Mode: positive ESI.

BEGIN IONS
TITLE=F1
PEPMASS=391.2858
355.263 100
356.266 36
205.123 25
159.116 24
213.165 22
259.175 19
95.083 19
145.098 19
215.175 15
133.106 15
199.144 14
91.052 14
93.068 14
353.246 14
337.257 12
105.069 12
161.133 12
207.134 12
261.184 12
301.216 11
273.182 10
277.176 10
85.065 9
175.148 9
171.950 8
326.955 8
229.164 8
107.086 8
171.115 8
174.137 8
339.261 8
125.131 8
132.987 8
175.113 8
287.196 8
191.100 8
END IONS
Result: Ion C24H39O4+, likely [M+H]+ of C24H38O4; structure open. It comes off at 287 s.

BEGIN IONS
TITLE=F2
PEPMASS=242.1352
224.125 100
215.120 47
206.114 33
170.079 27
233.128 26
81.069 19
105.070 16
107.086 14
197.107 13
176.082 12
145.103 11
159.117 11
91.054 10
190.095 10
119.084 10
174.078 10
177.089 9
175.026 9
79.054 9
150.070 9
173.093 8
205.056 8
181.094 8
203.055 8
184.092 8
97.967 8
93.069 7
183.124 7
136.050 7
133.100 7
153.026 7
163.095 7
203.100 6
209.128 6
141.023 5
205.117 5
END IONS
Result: Losses from the precursor: H2O to 224.125, 2 H2O to 206.114. No formula scored well. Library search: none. It comes off at 291 s.

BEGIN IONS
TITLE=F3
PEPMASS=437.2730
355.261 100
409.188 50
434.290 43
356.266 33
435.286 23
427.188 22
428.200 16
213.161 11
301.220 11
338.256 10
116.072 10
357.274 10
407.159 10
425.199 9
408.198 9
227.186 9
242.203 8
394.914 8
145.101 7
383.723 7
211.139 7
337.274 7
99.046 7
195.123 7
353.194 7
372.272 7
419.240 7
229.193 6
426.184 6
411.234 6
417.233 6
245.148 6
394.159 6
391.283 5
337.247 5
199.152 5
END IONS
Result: Ion formula probably C25H41O4S+. A better scan would help confirm this. Much of the strong signal is not assigned to this ion. It comes off at 293 s.

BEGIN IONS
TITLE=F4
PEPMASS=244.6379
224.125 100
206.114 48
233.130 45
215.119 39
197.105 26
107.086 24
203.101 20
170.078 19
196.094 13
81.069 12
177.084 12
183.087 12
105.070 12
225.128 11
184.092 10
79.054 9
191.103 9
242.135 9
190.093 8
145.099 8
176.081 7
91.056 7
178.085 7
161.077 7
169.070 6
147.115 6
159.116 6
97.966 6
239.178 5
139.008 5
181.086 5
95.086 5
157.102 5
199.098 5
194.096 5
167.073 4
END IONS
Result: No formula scored well. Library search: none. It comes off at 293 s.

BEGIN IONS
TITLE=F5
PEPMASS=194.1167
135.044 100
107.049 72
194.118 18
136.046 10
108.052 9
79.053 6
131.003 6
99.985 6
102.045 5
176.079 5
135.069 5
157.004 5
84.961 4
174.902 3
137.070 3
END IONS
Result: Composition C11H16NO2+; not identified further. A better scan would help confirm this. Estimated probability 0.97. It comes off at 298 s.
Peaks: 107.049: C7H7O+ (C4H9NO lost); 135.044: C8H7O2+ (C3H9N lost); 194.118: C11H16NO2+ (precursor)

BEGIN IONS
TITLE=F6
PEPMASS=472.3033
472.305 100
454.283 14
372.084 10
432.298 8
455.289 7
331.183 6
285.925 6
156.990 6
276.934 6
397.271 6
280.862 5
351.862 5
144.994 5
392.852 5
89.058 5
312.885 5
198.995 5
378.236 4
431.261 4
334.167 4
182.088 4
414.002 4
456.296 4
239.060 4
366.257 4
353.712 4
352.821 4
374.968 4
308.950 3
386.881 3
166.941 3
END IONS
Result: Ion formula probably C26H43NNaO5+. A better scan would help confirm this. It comes off at 303 s.

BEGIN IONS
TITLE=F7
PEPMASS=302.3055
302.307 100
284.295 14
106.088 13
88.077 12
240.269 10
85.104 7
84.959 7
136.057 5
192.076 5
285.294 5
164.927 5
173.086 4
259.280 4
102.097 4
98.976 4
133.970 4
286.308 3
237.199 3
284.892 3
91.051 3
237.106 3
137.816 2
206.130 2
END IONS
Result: Composition C18H40NO2+; not identified further. It comes off at 303 s.

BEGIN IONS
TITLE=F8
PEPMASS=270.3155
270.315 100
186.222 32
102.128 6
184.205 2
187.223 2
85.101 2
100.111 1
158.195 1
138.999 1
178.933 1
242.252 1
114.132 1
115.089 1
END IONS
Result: Composition C18H40N+; not identified further. A better scan would help confirm this. Estimated probability 0.97. It comes off at 323 s.
Peaks: 85.101: C6H13+ (C12H27N lost); 100.111: C6H14N+ (C12H26 lost); 102.128: C6H16N+ (C12H24 lost); 184.205: C12H26N+ (C6H14 lost); 186.222: C12H28N+ (C6H12 lost); 270.315: C18H40N+ (precursor)

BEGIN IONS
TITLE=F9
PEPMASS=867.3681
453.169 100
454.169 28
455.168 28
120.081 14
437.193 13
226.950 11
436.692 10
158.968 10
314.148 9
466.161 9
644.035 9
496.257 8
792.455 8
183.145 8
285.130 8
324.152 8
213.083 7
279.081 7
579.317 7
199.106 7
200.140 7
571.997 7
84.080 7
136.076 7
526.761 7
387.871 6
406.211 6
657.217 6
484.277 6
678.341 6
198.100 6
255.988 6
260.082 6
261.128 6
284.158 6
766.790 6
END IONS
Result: Small ions: 136.076 C8H10NO+, 120.081 C8H10N+, 84.080 C5H10N+. No formula scored well. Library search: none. It comes off at 328 s.

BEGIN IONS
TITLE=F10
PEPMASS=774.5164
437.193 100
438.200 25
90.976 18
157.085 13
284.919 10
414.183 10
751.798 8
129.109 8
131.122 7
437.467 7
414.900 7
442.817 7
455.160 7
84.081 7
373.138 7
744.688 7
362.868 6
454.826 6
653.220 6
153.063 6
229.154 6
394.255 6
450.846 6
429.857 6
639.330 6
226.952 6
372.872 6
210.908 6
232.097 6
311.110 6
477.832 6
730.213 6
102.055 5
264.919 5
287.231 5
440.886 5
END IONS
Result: Small ions: 102.055 C4H8NO2+, 84.081 C5H10N+. No formula scored well. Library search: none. It comes off at 330 s.

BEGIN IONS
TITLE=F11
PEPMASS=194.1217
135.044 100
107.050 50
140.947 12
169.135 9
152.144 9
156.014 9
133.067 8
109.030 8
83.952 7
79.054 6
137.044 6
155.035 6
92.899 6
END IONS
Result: No formula scored well. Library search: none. It comes off at 331 s.

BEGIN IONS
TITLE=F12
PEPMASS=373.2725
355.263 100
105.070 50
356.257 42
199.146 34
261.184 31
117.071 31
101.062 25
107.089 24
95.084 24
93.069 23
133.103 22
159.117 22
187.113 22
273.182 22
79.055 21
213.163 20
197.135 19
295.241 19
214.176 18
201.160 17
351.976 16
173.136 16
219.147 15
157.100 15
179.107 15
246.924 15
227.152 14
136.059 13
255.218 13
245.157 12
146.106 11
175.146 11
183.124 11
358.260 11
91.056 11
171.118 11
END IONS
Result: Composition C24H37O3+; not identified further. Much of the strong signal is not assigned to this ion. It comes off at 336 s.

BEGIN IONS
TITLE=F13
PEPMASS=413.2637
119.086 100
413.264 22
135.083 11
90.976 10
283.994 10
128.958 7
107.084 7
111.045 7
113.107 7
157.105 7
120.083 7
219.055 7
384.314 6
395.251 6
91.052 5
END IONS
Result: Small ions: 119.086 C9H11+, 113.107 C6H13N2+, 111.045 C6H7O2+. No formula scored well. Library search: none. It comes off at 336 s.

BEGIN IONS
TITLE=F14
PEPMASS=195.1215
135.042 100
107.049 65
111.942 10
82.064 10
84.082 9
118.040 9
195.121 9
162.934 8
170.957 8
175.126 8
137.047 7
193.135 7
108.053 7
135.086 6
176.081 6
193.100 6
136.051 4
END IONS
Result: Composition C11H16NO2+; not identified further. The selected precursor is its M+1 isotope peak. It comes off at 342 s.

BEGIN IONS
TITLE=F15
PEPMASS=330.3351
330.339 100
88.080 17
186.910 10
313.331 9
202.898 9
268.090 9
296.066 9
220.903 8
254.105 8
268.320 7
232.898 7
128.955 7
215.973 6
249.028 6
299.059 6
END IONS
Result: Ion formula probably C20H44NO2+. A better scan would help confirm this. It comes off at 344 s.

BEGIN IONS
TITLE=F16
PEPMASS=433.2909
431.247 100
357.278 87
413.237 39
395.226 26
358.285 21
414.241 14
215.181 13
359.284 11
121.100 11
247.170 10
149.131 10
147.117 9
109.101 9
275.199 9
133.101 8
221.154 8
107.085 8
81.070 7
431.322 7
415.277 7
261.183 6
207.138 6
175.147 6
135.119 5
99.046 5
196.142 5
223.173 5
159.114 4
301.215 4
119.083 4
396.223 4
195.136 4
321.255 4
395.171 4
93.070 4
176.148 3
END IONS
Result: Composition C24H42NaO5+; not identified further. This ion alone may not settle the call. Much of the strong signal is not assigned to this ion. It comes off at 354 s.

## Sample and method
Instrument: maXis
Extract: methanol
Medium: fecal culture medium with bile salts
Time: 72 h anaerobic incubation
Strain: Propionibacterium propionicum F0230
Method: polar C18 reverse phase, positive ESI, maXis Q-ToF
Run type: medium control
Dataset: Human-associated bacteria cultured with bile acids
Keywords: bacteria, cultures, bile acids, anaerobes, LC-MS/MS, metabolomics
